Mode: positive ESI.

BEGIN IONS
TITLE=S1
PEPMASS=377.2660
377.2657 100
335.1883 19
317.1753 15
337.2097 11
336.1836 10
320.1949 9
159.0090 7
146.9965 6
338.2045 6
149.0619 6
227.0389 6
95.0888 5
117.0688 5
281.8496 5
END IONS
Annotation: The ion is C21H38NaO4+. This ion alone may not settle the call. Retention 460 s.

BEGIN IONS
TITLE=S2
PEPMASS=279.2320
95.0856 100 C7H11+ loss of C11H20O2
109.1019 35 C8H13+ loss of C10H18O2
93.0712 24 C7H9+ loss of C11H22O2
123.1181 22 C9H15+ loss of C9H16O2
121.0988 17
107.0893 15
147.1176 14 C11H15+ loss of C7H16O2
135.1162 13
173.1341 13
161.1343 11 C12H17+ loss of C6H14O2
131.0851 11
133.1004 10
159.1182 9
79.0569 8
END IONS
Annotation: The ion is C18H31O2+. This scan alone may not settle the call. Confidence 0.98. Retention 461 s.

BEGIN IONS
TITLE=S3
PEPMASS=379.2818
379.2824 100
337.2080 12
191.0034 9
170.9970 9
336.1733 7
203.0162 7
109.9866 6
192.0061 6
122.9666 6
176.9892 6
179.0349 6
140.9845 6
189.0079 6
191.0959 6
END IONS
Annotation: The ion is C21H40NaO4+. This ion alone may not settle the call. Retention 485 s.

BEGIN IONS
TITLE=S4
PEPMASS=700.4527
517.3883 100 C30H54NaO5+ loss of C5H14NO4P
641.3797 57 C32H59NaO9P+ loss of C3H9N
700.4561 24 C35H68NNaO9P+ (precursor)
518.3894 24
642.3834 18
146.9815 11 C3HNO6+•
495.4096 8
643.3797 7
519.3900 5
173.1183 4
184.0744 4
369.2104 3
357.1114 3
267.2632 2
END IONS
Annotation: Ion C35H68NNaO9P+, likely [M+Na]+ of C35H68NO9P; structure open. Likely class: Glycerophospholipids. Confidence 0.93. Retention 489 s.

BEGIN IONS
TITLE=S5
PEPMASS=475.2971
251.0476 100 C12H12O4P+
307.1089 78
363.1730 45 C20H28O4P+ loss of C8H16
364.1783 18
308.1189 6
269.0559 6
252.0470 5
162.1409 4
149.0132 4
261.1596 4
307.1550 4
309.1196 4
472.2685 4
326.1239 4
END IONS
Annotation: [M+H]+ of C28H43O4P; best candidate, uncertain: bis(2,4-ditert-butylphenyl) hydrogen phosphate, CC(C)(C)c1ccc(OP(=O)(O)Oc2ccc(C(C)(C)C)cc2C(C)(C)C)c(C(C)(C)C)c1. Likely class: Organic phosphoric acids and derivatives. This scan alone may not settle the call. Confidence 0.54. Retention 495 s.
Candidates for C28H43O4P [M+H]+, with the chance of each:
bis(2,4-ditert-butylphenyl) hydrogen phosphate, CC(C)(C)c1ccc(OP(=O)(O)Oc2ccc(C(C)(C)C)cc2C(C)(C)C)c(C(C)(C)C)c1, p=54%
something else, p=46%

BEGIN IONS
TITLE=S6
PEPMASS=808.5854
146.9818 100 C2H5NaO4P+
808.5831 97 C44H84NNaO8P+ (precursor)
625.5160 96
749.5090 74 C41H75NaO8P+ loss of C3H9N
184.0735 49
626.5199 35
750.5109 34
603.5354 32
627.5272 19
750.5676 18
751.5208 16
626.5772 13
604.5372 13
605.5479 9
END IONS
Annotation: The ion is C44H84NNaO8P+. Likely class: Glycerophospholipids. Confidence 0.95. Retention 511 s.

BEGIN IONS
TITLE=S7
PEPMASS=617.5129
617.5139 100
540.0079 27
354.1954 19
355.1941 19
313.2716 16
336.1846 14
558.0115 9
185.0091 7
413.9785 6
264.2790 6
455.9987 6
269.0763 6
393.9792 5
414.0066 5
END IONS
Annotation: The ion is C37H70NaO5+. This scan alone may not settle the call. Retention 513 s.

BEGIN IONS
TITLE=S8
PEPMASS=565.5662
310.3103 100 C20H40NO+
282.2804 81 C18H36NO+
283.2812 29
299.3065 28 C18H39N2O+
327.3395 23 C20H43N2O+
184.0722 17
311.3191 13
159.0081 12
281.2960 11 C18H37N2+
563.3696 7
205.0001 6
565.5699 6 C36H73N2O2+ (precursor)
327.9529 6
492.0117 5
END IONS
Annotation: Tentatively N-[2-(hexadecanoylamino)ethyl]octadecanamide, CCCCCCCCCCCCCCCCCC(=O)NCCNC(=O)CCCCCCCCCCCCCCC or a related isomer (C36H72N2O2, [M+H]+). This scan alone may not settle the call. Confidence 0.69. Retention 546 s.
Candidates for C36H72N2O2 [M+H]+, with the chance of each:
N-[2-(hexadecanoylamino)ethyl]octadecanamide, CCCCCCCCCCCCCCCCCC(=O)NCCNC(=O)CCCCCCCCCCCCCCC, p=69%
something else, p=31%

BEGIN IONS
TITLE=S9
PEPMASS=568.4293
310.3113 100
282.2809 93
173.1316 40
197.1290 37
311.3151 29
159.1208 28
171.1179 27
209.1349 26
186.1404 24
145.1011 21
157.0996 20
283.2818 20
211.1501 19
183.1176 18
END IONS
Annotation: Fragments with one fitting formula: 171.1179 C13H15+, 145.1011 C11H13+. Retention 549 s.

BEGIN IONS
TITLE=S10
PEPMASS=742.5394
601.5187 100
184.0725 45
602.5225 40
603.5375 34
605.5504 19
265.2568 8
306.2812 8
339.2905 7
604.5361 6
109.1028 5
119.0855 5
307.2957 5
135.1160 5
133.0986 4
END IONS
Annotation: The ion is C41H77NO8P+. This scan alone may not settle the call. Retention 550 s.

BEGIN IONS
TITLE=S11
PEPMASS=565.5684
310.3110 100 C20H40NO+
282.2818 83 C18H36NO+
283.2819 28
299.3051 20
311.3148 20
309.3269 18 C20H41N2+
327.3328 10
281.2958 8 C18H37N2+
328.3368 6
300.3094 5
563.3859 4
514.7463 3
312.3175 3
163.1510 3
END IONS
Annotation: Likely N-[2-(hexadecanoylamino)ethyl]octadecanamide, CCCCCCCCCCCCCCCCCC(=O)NCCNC(=O)CCCCCCCCCCCCCCC or a close isomer (C36H72N2O2, [M+H]+). Confidence 0.72. Retention 558 s.
Candidates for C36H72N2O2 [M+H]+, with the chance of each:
N-[2-(hexadecanoylamino)ethyl]octadecanamide, CCCCCCCCCCCCCCCCCC(=O)NCCNC(=O)CCCCCCCCCCCCCCC, p=72%
something else, p=28%

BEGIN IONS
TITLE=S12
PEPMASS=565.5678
310.3106 100 C20H40NO+
282.2788 93
309.3283 20 C20H41N2+
311.3188 19
281.2970 18 C18H37N2+
327.3368 15
283.2848 15
299.3100 14
563.3858 6
565.5648 5 C36H73N2O2+ (precursor)
328.3401 5
327.3823 4
157.1012 4
365.1129 3
END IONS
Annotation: Likely N-[2-(hexadecanoylamino)ethyl]octadecanamide, CCCCCCCCCCCCCCCCCC(=O)NCCNC(=O)CCCCCCCCCCCCCCC or a close isomer (C36H72N2O2, [M+H]+). Likely class: Fatty Acyls. This scan alone may not settle the call. Confidence 0.71. Retention 560 s.
Candidates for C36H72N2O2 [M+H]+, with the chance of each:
N-[2-(hexadecanoylamino)ethyl]octadecanamide, CCCCCCCCCCCCCCCCCC(=O)NCCNC(=O)CCCCCCCCCCCCCCC, p=71%
something else, p=29%

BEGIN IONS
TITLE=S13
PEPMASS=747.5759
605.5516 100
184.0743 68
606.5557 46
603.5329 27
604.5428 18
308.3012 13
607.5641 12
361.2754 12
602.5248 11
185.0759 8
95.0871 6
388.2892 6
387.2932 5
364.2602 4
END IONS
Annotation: Ion formula probably C41H81NO8P+. What was isolated is the M+1 isotope of that ion. Confidence 0.72. Retention 575 s.

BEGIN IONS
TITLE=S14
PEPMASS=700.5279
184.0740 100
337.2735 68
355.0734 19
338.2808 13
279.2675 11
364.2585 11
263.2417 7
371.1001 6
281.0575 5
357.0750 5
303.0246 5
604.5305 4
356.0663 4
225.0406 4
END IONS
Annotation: The ion is C39H75NO7P+. This scan alone may not settle the call. Retention 579 s.

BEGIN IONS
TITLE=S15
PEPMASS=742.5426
601.5195 100 C39H69O4+ loss of C2H8NO4P
602.5258 54
603.5314 35
605.5460 29
184.0723 14
340.2934 9
135.1193 9
175.1318 8
339.2852 8
117.0890 8
267.2756 7
119.0820 7
266.2606 7
247.2429 7 C18H31+
END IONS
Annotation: The ion is C41H77NO8P+. Likely class: Glycerophospholipids. This scan alone may not settle the call. Confidence 0.96. Retention 582 s.

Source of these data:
Organism or sample type: Homo sapiens
Acquired on: maXis
Study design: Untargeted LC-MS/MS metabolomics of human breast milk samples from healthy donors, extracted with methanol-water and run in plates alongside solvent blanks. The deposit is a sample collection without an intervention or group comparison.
Run details: extract: methanol-water (4:1); method: positive ESI, C18 RP-UPLC, maXis Impact, 10 uL injection; clinical group: healthy; material: breast milk
Keywords: breast milk, GNPS, SEED CMI
MassIVE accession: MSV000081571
